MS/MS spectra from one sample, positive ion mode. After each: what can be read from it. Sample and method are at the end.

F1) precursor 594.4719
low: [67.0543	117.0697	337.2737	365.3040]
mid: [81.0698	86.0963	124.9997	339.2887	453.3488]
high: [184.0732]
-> Low-mass fragments fit 86.0963 C5H12N+, 81.0698 C6H9+. Formula: undetermined. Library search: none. Energy setting: 27.5.

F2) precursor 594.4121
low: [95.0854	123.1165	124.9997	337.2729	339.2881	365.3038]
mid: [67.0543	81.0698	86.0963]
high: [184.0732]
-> C30H61NO8P+; most likely C30H60NO8P as [M+H]+. No structure assigned. Confidence 0.87. Energy setting: 27.5.
Fragment ions: 67.0543 C5H7+; 81.0698 C6H9+; 86.0963 C5H12N+; 95.0854 C7H11+; 124.9997 C2H6O4P+; 337.2729 C21H37O3+; 365.3038 C23H41O3+

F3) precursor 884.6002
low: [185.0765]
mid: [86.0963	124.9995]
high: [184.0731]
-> Tentatively CCCCCC=CCC=CCCCCCCCCCC(=O)OC(COC(=O)CCCCCCC1C(O)CC(=O)C1C=CC(O)CCCCC)COP(=O)([O-])OCC[N+](C)(C)C or a related isomer (C48H86NO11P, [M+H]+). Confidence 0.51. Energy setting: 27.5.
Fragment ions: 86.0963 C5H12N+; 124.9995 C2H6O4P+

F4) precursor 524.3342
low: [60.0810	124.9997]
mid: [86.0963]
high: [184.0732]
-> C25H51NO8P+; most likely C25H50NO8P as [M+H]+. No structure assigned. Likely class: Glycerophospholipids. Confidence 0.82. Energy setting: 27.5.
Fragment ions: 86.0963 C5H12N+; 124.9997 C2H6O4P+

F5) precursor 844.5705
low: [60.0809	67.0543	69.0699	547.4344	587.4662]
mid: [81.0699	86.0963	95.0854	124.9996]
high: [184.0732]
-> Low-mass fragments fit 95.0854 C7H11+, 86.0963 C5H12N+, 81.0699 C6H9+. Formula: undetermined. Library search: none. Energy setting: 27.5.

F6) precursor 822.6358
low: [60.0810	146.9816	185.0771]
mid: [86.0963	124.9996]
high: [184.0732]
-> Probably PC O-40:5, C48H88NO7P, as [M+H]+. Confidence 0.89. Energy setting: 27.5.
Fragment ions: 86.0963 C5H12N+; 124.9996 C2H6O4P+

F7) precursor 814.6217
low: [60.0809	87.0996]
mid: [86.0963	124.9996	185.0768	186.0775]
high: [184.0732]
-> Probably PC 38:3, C46H86NO8P, as [M+H]+. The selected precursor is its M+2 isotope peak. Confidence 0.76. Energy setting: 27.5.

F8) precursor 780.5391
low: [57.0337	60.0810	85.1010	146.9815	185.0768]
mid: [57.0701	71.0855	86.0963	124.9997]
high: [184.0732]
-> Low-mass fragments fit 86.0963 C5H12N+, 71.0855 C5H11+, 57.0701 C4H9+. Formula: undetermined. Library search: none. Energy setting: 27.5.

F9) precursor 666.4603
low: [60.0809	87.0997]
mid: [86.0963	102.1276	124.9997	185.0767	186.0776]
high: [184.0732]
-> Low-mass fragments fit 102.1276 C6H16N+, 86.0963 C5H12N+. Formula: undetermined. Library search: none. Energy setting: 27.5.

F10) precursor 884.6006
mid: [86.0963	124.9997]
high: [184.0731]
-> Tentatively CCCCCC=CCC=CCCCCCCCCCC(=O)OC(COC(=O)CCCCCCC1C(O)CC(=O)C1C=CC(O)CCCCC)COP(=O)([O-])OCC[N+](C)(C)C or a related isomer (C48H86NO11P, [M+H]+). Likely class: Glycerophospholipids. Confidence 0.51. Energy setting: 27.5.
Fragment ions: 86.0963 C5H12N+; 124.9997 C2H6O4P+

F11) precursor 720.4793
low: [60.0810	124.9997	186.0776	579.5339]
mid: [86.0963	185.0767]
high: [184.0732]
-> Best ion formula, uncertain: C37H71NO10P+. Confidence 0.75. Energy setting: 27.5.
Fragment ions: 86.0963 C5H12N+; 124.9997 C2H6O4P+

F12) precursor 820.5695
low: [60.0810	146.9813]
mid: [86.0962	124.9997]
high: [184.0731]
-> Best ion formula, uncertain: C43H83NO11P+. Likely class: Glycerophospholipids. Confidence 0.63. Energy setting: 27.5.
Fragment ions: 86.0962 C5H12N+; 124.9997 C2H6O4P+

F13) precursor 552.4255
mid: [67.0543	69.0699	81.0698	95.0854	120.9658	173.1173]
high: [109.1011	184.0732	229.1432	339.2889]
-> Low-mass fragments fit 173.1173 C9H17O3+, 109.1011 C8H13+, 95.0854 C7H11+, 81.0698 C6H9+, 69.0699 C5H9+, 67.0543 C5H7+. Formula: undetermined. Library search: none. Energy setting: 27.5.

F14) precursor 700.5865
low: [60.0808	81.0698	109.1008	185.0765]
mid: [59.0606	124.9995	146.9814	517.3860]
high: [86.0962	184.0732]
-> Low-mass fragments fit 86.0962 C5H12N+, 59.0606 C2H7N2+. Formula: undetermined. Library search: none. Energy setting: 27.5.

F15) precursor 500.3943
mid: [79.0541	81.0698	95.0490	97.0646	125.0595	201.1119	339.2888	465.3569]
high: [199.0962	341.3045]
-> Precursor loses H2O + NH3 to 465.3569. Ranked ion formulas (unconfirmed): C28H54NO6+ (97% of fragment height). If C28H54NO6+: main product ions: 465.3569 C28H49O5+, 341.3045 C21H41O3+, 339.2888 C21H39O3+, 201.1119 C10H17O4+, 199.0962 C10H15O4+, 125.0595 C7H9O2+, 97.0646 C6H9O+, 95.0490 C6H7O+, 81.0698 C6H9+, 79.0541 C6H7+. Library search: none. Energy setting: 27.5.

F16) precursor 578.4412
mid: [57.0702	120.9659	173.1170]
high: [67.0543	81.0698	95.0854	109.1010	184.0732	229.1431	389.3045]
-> Low-mass fragments fit 173.1170 C9H17O3+, 109.1010 C8H13+, 95.0854 C7H11+, 81.0698 C6H9+, 67.0543 C5H7+, 57.0702 C4H9+. Formula: undetermined. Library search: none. Energy setting: 27.5.

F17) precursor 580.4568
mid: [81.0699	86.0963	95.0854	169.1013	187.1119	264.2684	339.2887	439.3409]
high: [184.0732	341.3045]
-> Low-mass fragments fit 169.1013 C13H13+, 95.0854 C7H11+, 86.0963 C5H12N+, 81.0699 C6H9+. Formula: undetermined. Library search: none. Energy setting: 27.5.

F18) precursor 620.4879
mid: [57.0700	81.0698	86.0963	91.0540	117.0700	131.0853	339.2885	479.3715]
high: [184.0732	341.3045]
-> Low-mass fragments fit 131.0853 C10H11+, 117.0700 C9H9+, 91.0540 C7H7+, 86.0963 C5H12N+, 81.0698 C6H9+, 57.0700 C4H9+. Formula: undetermined. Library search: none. Energy setting: 27.5.

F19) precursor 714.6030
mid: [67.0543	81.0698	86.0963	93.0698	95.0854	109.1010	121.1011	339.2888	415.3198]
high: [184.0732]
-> Low-mass fragments fit 109.1010 C8H13+, 95.0854 C7H11+, 93.0698 C7H9+, 86.0963 C5H12N+, 81.0698 C6H9+, 67.0543 C5H7+. Formula: undetermined. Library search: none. Energy setting: 27.5.

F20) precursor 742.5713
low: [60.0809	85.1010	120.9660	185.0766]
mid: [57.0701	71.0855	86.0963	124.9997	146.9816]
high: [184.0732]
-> Best ion formula, uncertain: C40H82NNaO7P+. Confidence 0.53. Energy setting: 27.5.
Fragment ions: 57.0701 C4H9+; 71.0855 C5H11+; 85.1010 C6H13+; 86.0963 C5H12N+; 146.9816 C2H5NaO4P+

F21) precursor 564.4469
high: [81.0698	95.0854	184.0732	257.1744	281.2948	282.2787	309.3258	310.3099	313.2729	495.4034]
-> Low-mass fragments fit 95.0854 C7H11+, 81.0698 C6H9+. Ranked ion formulas (unconfirmed): C30H62NO8+ (74% of fragment height). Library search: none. Energy setting: 27.5.

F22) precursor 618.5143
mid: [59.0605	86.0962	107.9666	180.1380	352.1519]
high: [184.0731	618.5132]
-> Low-mass fragments fit 86.0962 C5H12N+, 59.0605 C2H7N2+. Formula: undetermined. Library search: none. Energy setting: 27.5.

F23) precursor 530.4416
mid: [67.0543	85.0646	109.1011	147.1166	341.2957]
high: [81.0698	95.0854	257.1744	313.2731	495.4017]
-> Best ion formula, uncertain: C30H60NO6+. Energy setting: 27.5.
Fragment ions: 67.0543 C5H7+; 81.0698 C6H9+; 85.0646 C5H9O+; 95.0854 C7H11+; 109.1011 C8H13+; 147.1166 C11H15+; 257.1744 C14H25O4+; 313.2731 C19H37O3+

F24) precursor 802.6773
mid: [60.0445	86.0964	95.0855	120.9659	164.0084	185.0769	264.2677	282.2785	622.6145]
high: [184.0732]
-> Low-mass fragments fit 95.0855 C7H11+, 86.0964 C5H12N+, 60.0445 C2H6NO+. Formula: undetermined. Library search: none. Energy setting: 27.5.

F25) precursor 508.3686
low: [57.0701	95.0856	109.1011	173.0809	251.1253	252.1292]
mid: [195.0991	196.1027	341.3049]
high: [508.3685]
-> Low-mass fragments fit 173.0809 C8H13O4+, 109.1011 C8H13+, 95.0856 C7H11+, 57.0701 C4H9+. Formula: undetermined. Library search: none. Energy setting: 27.5.

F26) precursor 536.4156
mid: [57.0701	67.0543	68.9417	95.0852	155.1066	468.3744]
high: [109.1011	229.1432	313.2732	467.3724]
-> Ranked ion formulas (unconfirmed): C28H58NO8+ (81% of fragment height). The first would be C28H54O8 as [M+NH4]+. If C28H58NO8+: assigned ions: 313.2732 C19H37O3+, 229.1432 C12H21O4+, 155.1066 C9H15O2+, 109.1011 C8H13+, 95.0852 C7H11+, 67.0543 C5H7+, 57.0701 C4H9+. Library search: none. Energy setting: 27.5.

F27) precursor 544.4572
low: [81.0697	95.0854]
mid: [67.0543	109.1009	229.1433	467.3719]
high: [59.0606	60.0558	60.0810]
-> Low-mass fragments fit 109.1009 C8H13+, 67.0543 C5H7+, 60.0810 C3H10N+, 59.0606 C2H7N2+. Formula: undetermined. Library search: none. Energy setting: 27.5.

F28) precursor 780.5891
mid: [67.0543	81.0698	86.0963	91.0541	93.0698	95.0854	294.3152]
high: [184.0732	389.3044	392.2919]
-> Best ion formula, uncertain: C45H83NO7P+. Confidence 0.88. Energy setting: 27.5.
Fragment ions: 67.0543 C5H7+; 81.0698 C6H9+; 86.0963 C5H12N+; 91.0541 C7H7+; 93.0698 C7H9+; 95.0854 C7H11+; 294.3152 C20H40N+; 389.3044 C25H41O3+; 392.2919 C20H43NO4P+

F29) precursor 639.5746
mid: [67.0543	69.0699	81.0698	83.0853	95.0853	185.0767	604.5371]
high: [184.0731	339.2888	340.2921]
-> Precursor loses H2O + NH3 to 604.5371. Low-mass fragments fit 95.0853 C7H11+, 83.0853 C6H11+, 81.0698 C6H9+, 69.0699 C5H9+, 67.0543 C5H7+. Formula: undetermined. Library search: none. Energy setting: 27.5.

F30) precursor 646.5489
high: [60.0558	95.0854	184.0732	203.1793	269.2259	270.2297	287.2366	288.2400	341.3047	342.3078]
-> Low-mass fragments fit 95.0854 C7H11+. Formula: undetermined. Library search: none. Energy setting: 27.5.

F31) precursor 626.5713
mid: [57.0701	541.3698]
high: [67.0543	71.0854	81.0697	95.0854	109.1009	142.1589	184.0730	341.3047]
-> Low-mass fragments fit 142.1589 C9H20N+, 109.1009 C8H13+, 95.0854 C7H11+, 81.0697 C6H9+, 71.0854 C5H11+, 67.0543 C5H7+, 57.0701 C4H9+. Formula: undetermined. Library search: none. Energy setting: 27.5.

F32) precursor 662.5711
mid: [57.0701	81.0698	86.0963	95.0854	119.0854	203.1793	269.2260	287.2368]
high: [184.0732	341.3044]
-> Low-mass fragments fit 119.0854 C9H11+, 95.0854 C7H11+, 86.0963 C5H12N+, 81.0698 C6H9+, 57.0701 C4H9+. Formula: undetermined. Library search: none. Energy setting: 27.5.

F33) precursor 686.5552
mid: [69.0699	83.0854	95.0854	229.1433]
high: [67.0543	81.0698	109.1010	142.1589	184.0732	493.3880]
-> Low-mass fragments fit 142.1589 C9H20N+, 109.1010 C8H13+, 95.0854 C7H11+, 83.0854 C6H11+, 81.0698 C6H9+, 69.0699 C5H9+, 67.0543 C5H7+. Formula: undetermined. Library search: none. Energy setting: 27.5.

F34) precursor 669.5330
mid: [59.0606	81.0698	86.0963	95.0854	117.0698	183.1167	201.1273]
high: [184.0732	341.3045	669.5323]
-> Low-mass fragments fit 117.0698 C9H9+, 95.0854 C7H11+, 86.0963 C5H12N+, 81.0698 C6H9+, 59.0606 C2H7N2+. Ranked ion formulas (unconfirmed): C38H74N2O5P+ (100% of fragment height). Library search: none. Energy setting: 27.5.
